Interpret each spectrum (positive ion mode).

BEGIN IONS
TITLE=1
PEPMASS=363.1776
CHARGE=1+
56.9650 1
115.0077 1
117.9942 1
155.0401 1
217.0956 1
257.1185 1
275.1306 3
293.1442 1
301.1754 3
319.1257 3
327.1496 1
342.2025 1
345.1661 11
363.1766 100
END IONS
Composition C18H28NaO6+; not identified further. This scan alone may not settle the call. tR 502 s. CE 32.

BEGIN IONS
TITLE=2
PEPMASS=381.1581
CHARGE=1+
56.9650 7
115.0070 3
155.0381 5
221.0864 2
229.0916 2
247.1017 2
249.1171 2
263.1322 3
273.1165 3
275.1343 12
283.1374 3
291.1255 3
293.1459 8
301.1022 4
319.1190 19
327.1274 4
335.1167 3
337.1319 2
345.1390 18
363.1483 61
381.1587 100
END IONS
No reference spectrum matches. No formula scored well. Precursor loses H2O to 363.1483. tR 502 s. CE 32.

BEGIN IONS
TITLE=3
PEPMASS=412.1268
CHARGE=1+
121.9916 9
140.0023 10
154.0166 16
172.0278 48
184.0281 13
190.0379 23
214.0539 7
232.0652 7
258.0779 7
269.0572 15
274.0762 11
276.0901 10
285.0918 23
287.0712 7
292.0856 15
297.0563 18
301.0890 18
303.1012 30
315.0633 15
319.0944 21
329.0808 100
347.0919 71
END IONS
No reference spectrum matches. Formula candidates: C18H23ClN3O6+ (score 0.31, explains 92%). The spectrum may be mixed. tR 500 s. CE 32.

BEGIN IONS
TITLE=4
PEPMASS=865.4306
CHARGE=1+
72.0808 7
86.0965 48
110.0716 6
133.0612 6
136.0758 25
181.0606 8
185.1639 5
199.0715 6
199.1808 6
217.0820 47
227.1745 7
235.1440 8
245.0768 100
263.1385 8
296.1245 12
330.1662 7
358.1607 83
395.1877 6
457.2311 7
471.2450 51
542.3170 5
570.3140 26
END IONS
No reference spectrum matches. No formula scored well. Small ions: 136.0758 C8H10NO+, 110.0716 C5H8N3+, 86.0965 C5H12N+, 72.0808 C4H10N+. tR 498 s. CE 32.

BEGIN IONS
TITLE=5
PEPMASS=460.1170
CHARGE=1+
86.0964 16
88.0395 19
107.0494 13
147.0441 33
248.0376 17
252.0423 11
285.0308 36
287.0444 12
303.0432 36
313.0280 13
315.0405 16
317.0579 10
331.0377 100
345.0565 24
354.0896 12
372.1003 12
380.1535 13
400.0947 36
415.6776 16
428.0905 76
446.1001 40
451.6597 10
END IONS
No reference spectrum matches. No formula scored well. Precursor loses CH4O to 428.0905. Small ions: 107.0494 C7H7O+, 88.0395 C3H6NO2+, 86.0964 C5H12N+. The spectrum may be mixed. tR 498 s. CE 32.

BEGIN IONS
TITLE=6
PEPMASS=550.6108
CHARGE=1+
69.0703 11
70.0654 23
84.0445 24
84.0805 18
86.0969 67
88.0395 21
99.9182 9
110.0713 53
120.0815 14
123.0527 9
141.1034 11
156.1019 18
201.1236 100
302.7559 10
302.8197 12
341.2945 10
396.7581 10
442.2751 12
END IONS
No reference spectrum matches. No formula scored well. Small ions: 156.1019 C8H14NO2+, 110.0713 C5H8N3+, 88.0395 C3H6NO2+, 86.0969 C5H12N+, 84.0805 C5H10N+, 84.0445 C4H6NO+, 70.0654 C4H8N+, 69.0703 C5H9+. The spectrum may be mixed. tR 492 s. CE 32.

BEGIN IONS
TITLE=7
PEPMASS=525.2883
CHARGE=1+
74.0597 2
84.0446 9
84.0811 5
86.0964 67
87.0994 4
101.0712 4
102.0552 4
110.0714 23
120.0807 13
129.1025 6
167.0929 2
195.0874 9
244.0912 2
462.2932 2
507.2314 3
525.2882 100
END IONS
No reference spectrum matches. Formula candidates: C20H41N6O10+ (score 0.28, explains 87%). Small ions: 129.1025 C6H13N2O+, 120.0807 C8H10N+, 110.0714 C5H8N3+, 102.0552 C4H8NO2+, 101.0712 C4H9N2O+, 86.0964 C5H12N+, 84.0811 C5H10N+, 84.0446 C4H6NO+. The spectrum may be mixed. tR 490 s. CE 32.

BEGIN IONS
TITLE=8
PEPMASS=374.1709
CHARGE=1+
70.0652 16 C4H8N+
84.0444 5 C4H6NO+
116.0706 100 C5H10NO2+
120.0808 22 C8H10N+
231.1126 20 C13H15N2O2+
END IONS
Tentatively O=C1CCC(C(=O)NC(Cc2ccccc2)C(=O)N2CCCC2C(=O)O)N1 or a related isomer (C19H23N3O5, [M+H]+). tR 499 s. CE 32.
Chance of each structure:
- 62% O=C1CCC(C(=O)NC(Cc2ccccc2)C(=O)N2CCCC2C(=O)O)N1 as [M+H]+
- 8% Glu-Phe-Pro, NC(CCC(=O)O)C(=O)NC(Cc1ccccc1)C(=O)N1CCCC1C(=O)O as [M+H-H2O]+
- 30% something else

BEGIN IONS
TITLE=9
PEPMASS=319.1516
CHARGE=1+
202.8733 1
218.8685 1
220.8843 1
301.1407 2 C16H22NaO4+ (H2O lost)
319.1515 100 C16H24NaO5+ (precursor)
END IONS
Likely formula C16H24O5 ([M+Na]+, ion C16H24NaO5+). tR 499 s. CE 32.

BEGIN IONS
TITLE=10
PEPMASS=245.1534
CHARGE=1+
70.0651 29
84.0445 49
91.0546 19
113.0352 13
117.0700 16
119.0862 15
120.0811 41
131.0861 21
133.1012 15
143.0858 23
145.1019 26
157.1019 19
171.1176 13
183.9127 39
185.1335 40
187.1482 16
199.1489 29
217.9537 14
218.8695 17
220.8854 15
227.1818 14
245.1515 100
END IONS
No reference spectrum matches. No formula scored well. Precursor loses CH2O2 to 199.1489, C2H4O2 to 185.1335. Small ions: 171.1176 C13H15+, 157.1019 C12H13+, 145.1019 C11H13+, 143.0858 C11H11+, 133.1012 C10H13+, 131.0861 C10H11+, 119.0862 C9H11+, 117.0700 C9H9+, 91.0546 C7H7+, 70.0651 C4H8N+. The spectrum may be mixed. tR 503 s. CE 32.

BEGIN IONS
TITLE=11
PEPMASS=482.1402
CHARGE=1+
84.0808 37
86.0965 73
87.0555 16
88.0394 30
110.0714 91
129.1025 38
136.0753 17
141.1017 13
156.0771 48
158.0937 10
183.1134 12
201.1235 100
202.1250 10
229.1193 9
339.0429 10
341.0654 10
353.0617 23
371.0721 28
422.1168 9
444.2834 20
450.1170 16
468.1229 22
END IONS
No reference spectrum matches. Formula candidates: C20H24N3O11+ (score 0.49, explains 78%). Small ions: 156.0771 C6H10N3O2+, 129.1025 C6H13N2O+, 110.0714 C5H8N3+, 88.0394 C3H6NO2+, 87.0555 C3H7N2O+, 86.0965 C5H12N+, 84.0808 C5H10N+. The spectrum may be mixed. tR 500 s. CE 32.

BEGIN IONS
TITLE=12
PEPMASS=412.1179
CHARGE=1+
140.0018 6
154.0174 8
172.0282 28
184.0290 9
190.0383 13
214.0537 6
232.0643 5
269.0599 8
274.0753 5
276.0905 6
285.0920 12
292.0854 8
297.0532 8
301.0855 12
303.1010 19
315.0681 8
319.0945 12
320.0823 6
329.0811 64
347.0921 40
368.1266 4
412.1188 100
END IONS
Reads as metal adduct ion. tR 500 s. CE 32.

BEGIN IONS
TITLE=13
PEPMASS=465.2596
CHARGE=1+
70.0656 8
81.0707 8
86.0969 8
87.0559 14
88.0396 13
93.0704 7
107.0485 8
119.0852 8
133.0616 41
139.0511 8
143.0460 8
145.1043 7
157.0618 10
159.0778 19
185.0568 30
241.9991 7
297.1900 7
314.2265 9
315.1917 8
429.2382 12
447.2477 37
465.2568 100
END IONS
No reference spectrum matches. No formula scored well. Precursor loses 2 H2O to 429.2382. Small ions: 119.0852 C9H11+, 93.0704 C7H9+, 88.0396 C3H6NO2+, 87.0559 C3H7N2O+, 86.0969 C5H12N+, 70.0656 C4H8N+. tR 498 s. CE 32.

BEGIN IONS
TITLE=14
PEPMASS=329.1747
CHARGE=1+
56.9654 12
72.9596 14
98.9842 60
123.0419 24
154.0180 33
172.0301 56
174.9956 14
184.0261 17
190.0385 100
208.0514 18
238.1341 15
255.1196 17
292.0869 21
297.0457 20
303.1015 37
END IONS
Ion formula probably C20H25O4+. This scan alone may not settle the call. Much of the strong signal is not assigned to this ion. tR 499 s. CE 32.

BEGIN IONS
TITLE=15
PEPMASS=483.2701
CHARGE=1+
70.0289 8 C3H4NO+
84.0446 7 C4H6NO+
84.0808 42 C5H10N+
86.0965 64 C5H12N+
87.0557 14 C3H7N2O+
88.0394 31 C3H6NO2+
110.0715 75
129.1024 40 C6H13N2O+
138.0920 5 C8H12NO+
141.1024 12 C7H13N2O+
156.0771 51
156.1028 7 C8H14NO2+
158.0922 10
183.1129 10 C9H15N2O2+
201.1236 100 C9H17N2O3+
202.1269 10
229.1191 8 C10H17N2O4+
249.0961 6
267.1087 7 C10H19O8+
446.3011 23
447.3083 6
465.2629 8
END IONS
Ion formula probably C24H39N2O8+. This ion alone may not settle the call. The spectrum may be mixed. tR 497 s. CE 32.

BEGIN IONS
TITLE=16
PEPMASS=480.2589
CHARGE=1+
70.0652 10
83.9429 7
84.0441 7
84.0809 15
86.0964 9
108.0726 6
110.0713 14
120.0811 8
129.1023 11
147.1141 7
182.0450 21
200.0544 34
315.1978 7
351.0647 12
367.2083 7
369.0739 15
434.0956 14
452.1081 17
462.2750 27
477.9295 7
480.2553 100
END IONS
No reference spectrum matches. No formula scored well. Small ions: 129.1023 C6H13N2O+, 120.0811 C8H10N+, 110.0713 C5H8N3+, 86.0964 C5H12N+, 84.0809 C5H10N+, 84.0441 C4H6NO+, 70.0652 C4H8N+. tR 503 s. CE 32.

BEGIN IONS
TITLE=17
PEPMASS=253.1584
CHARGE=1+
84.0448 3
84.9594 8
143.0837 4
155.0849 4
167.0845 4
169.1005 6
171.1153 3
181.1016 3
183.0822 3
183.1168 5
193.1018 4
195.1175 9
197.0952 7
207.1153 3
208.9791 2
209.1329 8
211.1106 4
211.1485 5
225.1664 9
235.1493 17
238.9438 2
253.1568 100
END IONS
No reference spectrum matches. No formula scored well. Precursor loses C2H2O to 211.1485, C3H6 to 211.1106, C4H8 to 197.0952. tR 503 s. CE 32.

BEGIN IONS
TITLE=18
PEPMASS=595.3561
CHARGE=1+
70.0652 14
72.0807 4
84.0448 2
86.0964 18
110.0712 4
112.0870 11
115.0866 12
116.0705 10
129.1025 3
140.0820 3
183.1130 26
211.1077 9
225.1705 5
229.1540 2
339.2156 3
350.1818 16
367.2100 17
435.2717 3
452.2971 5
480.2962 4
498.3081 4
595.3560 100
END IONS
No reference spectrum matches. No formula scored well. Small ions: 140.0820 C6H10N3O+, 129.1025 C6H13N2O+, 116.0705 C5H10NO2+, 115.0866 C5H11N2O+, 112.0870 C5H10N3+, 110.0712 C5H8N3+, 86.0964 C5H12N+, 84.0448 C4H6NO+, 72.0807 C4H10N+, 70.0652 C4H8N+. tR 503 s. CE 32.

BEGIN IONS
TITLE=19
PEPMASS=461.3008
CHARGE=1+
84.0440 6 C4H6NO+
86.0961 8 C5H12N+
88.0394 12 C3H6NO2+
107.0498 5 C7H7O+
110.0709 4
133.0609 9 C4H9N2O3+
136.0748 14 C8H10NO+
147.0444 4 C9H7O2+
204.1388 5 C13H18NO+
249.1599 5 C14H21N2O2+
261.1598 4 C15H21N2O2+
273.0069 4
286.0376 5
332.0423 9
332.2235 5 C20H30NO3+
401.1041 4
416.1692 4
416.2823 10
416.6738 5
429.0950 8
447.1025 4
461.3008 100 C26H41N2O5+ (precursor)
END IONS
Ion formula probably C26H41N2O5+. This scan alone may not settle the call. tR 497 s. CE 32.

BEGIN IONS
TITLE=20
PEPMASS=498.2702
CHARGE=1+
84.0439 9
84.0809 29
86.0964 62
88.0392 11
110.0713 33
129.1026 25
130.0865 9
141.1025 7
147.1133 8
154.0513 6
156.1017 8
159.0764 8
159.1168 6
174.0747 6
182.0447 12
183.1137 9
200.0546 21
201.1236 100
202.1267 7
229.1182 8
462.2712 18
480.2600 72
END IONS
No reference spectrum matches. Formula candidates: C26H36N5O5+ (score 0.14, explains 97%). Precursor loses H2O to 480.2600. Small ions: 159.1168 C12H15+, 159.0764 C6H11N2O3+, 156.1017 C8H14NO2+, 147.1133 C6H15N2O2+, 141.1025 C7H13N2O+, 130.0865 C6H12NO2+, 129.1026 C6H13N2O+, 110.0713 C5H8N3+, 88.0392 C3H6NO2+, 86.0964 C5H12N+, 84.0809 C5H10N+, 84.0439 C4H6NO+. The spectrum may be mixed. tR 502 s. CE 32.

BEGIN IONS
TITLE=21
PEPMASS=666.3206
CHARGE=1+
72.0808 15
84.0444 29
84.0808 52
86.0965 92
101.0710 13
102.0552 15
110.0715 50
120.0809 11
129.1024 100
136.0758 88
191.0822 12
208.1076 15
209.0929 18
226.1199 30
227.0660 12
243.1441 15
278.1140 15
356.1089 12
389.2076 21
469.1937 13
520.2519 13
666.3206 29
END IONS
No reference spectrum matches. Formula candidates: C30H49N3NaO12+ (score 0.21, explains 100%). Small ions: 136.0758 C8H10NO+, 129.1024 C6H13N2O+, 120.0809 C8H10N+, 110.0715 C5H8N3+, 102.0552 C4H8NO2+, 101.0710 C4H9N2O+, 86.0965 C5H12N+, 84.0808 C5H10N+, 84.0444 C4H6NO+, 72.0808 C4H10N+. The spectrum may be mixed. tR 492 s. CE 32.

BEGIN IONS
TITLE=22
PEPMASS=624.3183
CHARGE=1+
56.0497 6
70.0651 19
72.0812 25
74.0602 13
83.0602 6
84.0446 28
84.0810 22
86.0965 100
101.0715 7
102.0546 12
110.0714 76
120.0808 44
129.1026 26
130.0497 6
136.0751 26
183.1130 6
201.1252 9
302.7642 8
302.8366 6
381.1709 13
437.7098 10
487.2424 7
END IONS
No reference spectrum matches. Formula candidates: C36H42N5O5+ (score 0.12, explains 84%). Small ions: 130.0497 C5H8NO3+, 129.1026 C6H13N2O+, 120.0808 C8H10N+, 110.0714 C5H8N3+, 102.0546 C4H8NO2+, 101.0715 C4H9N2O+, 86.0965 C5H12N+, 84.0810 C5H10N+, 84.0446 C4H6NO+, 83.0602 C4H7N2+, 74.0602 C3H8NO+, 72.0812 C4H10N+, 70.0651 C4H8N+, 56.0497 C3H6N+. The spectrum may be mixed. tR 493 s. CE 32.

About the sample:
Species: Homo sapiens
Mass spectrometer: Thermo Q Exactive HF-X Orbitrap
This injection: clinical group: low semen quality; material: seminal plasma; birth outcome: Live birth; chromatography: Reversed phase; Acquity UPLC HSS T3 C18 (100 x 2.1mm, 1.8um); seminal quality: LSQ
Data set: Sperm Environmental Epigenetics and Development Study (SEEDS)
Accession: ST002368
